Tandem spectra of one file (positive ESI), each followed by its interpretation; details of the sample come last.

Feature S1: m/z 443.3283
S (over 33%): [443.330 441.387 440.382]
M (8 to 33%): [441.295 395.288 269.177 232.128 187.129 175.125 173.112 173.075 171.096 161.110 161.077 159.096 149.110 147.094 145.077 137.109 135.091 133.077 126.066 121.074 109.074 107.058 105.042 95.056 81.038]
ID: Low-mass fragments fit 135.091 C8H11N2+, 126.066 C5H8N3O+. Formula: undetermined. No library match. tR 5.8 min.

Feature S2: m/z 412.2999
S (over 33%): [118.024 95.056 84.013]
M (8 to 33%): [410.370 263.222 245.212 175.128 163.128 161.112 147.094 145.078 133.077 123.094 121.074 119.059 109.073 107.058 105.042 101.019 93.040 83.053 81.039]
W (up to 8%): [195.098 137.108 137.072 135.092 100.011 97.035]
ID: Low-mass fragments fit 135.092 C8H11N2+, 133.077 C8H9N2+. Formula: undetermined. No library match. tR 5.8 min.

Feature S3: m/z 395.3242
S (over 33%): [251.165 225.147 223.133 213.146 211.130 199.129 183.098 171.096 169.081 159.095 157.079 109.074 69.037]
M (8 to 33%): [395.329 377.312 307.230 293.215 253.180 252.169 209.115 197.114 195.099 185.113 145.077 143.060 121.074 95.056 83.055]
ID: Losses from the precursor: H2O to 377.312. Low-mass fragments fit 143.060 C9H7N2+. Formula: undetermined. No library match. tR 5.9 min.

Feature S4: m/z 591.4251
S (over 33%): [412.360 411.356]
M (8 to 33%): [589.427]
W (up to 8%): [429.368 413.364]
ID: Tentative composition C35H59O7+. This scan alone may not settle the call. Much of the strong signal is not assigned to this ion. tR 6.0 min.

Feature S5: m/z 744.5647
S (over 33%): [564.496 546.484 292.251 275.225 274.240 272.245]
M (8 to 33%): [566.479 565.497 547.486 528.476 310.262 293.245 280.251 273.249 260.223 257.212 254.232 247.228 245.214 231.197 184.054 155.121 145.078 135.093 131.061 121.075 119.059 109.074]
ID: Tentative composition C41H78NO10+. tR 6.4 min.

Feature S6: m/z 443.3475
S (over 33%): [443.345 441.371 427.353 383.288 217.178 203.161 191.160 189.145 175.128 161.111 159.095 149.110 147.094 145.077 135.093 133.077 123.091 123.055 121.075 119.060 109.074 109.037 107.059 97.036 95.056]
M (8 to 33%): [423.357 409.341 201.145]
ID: Low-mass fragments fit 123.091 C7H11N2+, 123.055 C6H7N2O+. Formula: undetermined. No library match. tR 6.4 min.

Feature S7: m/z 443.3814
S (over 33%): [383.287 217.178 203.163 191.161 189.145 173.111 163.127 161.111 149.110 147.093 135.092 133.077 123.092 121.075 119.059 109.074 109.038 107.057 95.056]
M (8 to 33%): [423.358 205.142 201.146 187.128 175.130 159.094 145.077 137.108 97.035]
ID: Low-mass fragments fit 135.092 C8H11N2+, 123.092 C7H11N2+. Formula: undetermined. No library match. tR 6.4 min.

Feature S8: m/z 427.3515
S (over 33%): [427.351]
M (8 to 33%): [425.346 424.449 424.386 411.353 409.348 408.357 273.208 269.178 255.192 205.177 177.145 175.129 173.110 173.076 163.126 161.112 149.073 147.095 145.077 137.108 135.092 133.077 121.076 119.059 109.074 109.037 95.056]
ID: Low-mass fragments fit 137.108 C8H13N2+, 135.092 C8H11N2+, 121.076 C7H9N2+. Formula: undetermined. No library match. tR 6.5 min.

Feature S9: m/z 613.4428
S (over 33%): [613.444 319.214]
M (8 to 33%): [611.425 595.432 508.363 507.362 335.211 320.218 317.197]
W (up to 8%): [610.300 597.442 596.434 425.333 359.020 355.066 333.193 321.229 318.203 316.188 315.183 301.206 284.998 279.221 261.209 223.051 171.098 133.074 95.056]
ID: Losses from the precursor: H2O to 595.432. Formula: undetermined. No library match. tR 6.5 min.

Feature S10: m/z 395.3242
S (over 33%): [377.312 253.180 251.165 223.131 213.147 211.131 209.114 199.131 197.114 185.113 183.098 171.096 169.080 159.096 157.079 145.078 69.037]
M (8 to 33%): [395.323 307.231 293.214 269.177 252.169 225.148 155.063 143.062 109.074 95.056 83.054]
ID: Losses from the precursor: H2O to 377.312. Formula: undetermined. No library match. tR 6.5 min.

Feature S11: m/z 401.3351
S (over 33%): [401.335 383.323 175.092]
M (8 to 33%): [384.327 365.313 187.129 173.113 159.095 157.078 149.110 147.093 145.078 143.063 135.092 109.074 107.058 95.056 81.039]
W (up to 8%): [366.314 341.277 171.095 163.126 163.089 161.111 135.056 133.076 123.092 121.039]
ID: Losses from the precursor: H2O to 383.323, 2 H2O to 365.313. Low-mass fragments fit 135.092 C8H11N2+, 133.076 C8H9N2+, 123.092 C7H11N2+. Formula: undetermined. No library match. tR 6.7 min.

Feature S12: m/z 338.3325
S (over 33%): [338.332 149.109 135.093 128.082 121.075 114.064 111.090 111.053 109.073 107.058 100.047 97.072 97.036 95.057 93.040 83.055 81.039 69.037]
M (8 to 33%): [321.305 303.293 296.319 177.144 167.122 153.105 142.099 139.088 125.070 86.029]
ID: Losses from the precursor: NH3 to 321.305. Low-mass fragments fit 128.082 C5H10N3O+. Formula: undetermined. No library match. tR 6.8 min.

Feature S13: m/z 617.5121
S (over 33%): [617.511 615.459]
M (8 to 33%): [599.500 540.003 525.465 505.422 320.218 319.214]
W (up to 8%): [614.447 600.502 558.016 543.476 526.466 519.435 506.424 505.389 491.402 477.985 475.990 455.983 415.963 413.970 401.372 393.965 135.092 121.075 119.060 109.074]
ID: Losses from the precursor: H2O to 599.500. Formula: undetermined. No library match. tR 6.8 min.

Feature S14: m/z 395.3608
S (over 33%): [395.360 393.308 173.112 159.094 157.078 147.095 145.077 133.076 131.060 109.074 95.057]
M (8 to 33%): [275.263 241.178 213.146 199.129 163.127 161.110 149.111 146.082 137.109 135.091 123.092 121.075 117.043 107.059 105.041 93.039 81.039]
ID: Low-mass fragments fit 135.091 C8H11N2+, 133.076 C8H9N2+, 131.060 C8H7N2+, 123.092 C7H11N2+. Formula: undetermined. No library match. tR 6.9 min.

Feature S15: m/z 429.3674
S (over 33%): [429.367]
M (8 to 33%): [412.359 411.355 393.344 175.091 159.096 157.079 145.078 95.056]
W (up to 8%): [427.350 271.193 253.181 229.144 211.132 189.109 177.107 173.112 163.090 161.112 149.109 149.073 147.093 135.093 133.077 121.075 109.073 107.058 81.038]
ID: Losses from the precursor: H2O to 411.355. Formula: undetermined. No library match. tR 6.9 min.

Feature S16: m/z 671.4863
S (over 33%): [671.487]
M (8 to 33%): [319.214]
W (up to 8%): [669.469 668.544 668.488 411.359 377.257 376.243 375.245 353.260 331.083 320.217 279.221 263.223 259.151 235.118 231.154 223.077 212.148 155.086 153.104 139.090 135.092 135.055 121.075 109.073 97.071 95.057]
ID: Low-mass fragments fit 155.086 C12H11+, 135.092 C8H11N2+. Formula: undetermined. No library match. tR 7.0 min.

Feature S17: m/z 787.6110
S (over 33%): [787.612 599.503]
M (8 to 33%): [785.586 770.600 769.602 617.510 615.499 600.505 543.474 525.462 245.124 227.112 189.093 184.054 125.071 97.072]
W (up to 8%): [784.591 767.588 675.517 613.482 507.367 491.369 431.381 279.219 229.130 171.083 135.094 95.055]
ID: Low-mass fragments fit 125.071 C6H9N2O+. Formula: undetermined. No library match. tR 7.0 min.

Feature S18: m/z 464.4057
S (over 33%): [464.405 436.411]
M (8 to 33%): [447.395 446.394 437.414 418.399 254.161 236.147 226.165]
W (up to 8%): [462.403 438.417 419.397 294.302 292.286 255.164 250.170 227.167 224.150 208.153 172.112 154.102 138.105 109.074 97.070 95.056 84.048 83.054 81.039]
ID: Losses from the precursor: H2O to 446.394, CO to 436.411, CH2O2 to 418.399. Low-mass fragments fit 172.112 C12H14N+. Formula: undetermined. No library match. tR 7.1 min.

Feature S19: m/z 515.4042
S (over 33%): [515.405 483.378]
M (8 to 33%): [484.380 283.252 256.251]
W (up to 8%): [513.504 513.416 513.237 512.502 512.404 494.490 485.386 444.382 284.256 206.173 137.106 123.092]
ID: Losses from the precursor: CH4O to 483.378. Low-mass fragments fit 123.092 C7H11N2+. Formula: undetermined. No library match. tR 7.8 min.

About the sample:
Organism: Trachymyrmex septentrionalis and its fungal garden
Mass spectrometer: impact HD
Study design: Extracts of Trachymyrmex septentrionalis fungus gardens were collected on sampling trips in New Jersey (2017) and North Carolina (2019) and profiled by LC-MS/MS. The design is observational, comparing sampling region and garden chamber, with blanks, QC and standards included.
Extract: dichloromethane:methanol 2:1
Chamber: top
Latitude and longitude as deposited: 39.71 N, 74.56 W
Material: fungus garden
Title: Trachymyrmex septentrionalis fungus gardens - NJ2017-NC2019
